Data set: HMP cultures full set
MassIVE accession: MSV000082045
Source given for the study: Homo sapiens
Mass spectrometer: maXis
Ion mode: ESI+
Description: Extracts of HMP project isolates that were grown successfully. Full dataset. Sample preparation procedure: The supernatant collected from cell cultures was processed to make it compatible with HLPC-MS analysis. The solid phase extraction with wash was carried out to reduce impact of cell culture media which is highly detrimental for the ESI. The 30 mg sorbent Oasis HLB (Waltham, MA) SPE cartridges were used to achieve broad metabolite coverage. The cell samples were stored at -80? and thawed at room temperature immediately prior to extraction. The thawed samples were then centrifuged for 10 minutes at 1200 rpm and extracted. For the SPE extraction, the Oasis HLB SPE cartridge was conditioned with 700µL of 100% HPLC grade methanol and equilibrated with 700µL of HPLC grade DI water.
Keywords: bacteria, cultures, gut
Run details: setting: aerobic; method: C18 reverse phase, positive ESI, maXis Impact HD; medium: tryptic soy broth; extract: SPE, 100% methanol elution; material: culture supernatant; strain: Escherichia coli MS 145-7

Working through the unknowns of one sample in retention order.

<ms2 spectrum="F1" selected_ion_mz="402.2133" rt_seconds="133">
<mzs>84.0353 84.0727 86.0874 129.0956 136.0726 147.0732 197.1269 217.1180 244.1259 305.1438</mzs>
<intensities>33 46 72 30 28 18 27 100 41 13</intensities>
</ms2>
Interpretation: Tentative composition C20H28N5O4+.

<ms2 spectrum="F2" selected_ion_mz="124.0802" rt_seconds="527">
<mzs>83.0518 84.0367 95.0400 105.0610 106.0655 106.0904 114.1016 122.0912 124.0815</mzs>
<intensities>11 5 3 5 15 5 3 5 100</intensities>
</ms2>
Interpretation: No formula scored well. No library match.

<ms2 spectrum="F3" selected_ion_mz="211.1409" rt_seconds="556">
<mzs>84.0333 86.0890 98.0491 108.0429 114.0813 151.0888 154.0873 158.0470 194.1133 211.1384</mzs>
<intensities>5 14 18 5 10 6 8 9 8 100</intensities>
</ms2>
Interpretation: Neutral losses: NH3 to 194.1133. No formula scored well. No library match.

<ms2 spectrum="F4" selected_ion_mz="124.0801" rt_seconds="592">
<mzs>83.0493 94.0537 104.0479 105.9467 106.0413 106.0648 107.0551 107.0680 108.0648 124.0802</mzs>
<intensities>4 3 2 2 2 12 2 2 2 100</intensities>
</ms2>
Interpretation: No formula scored well. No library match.
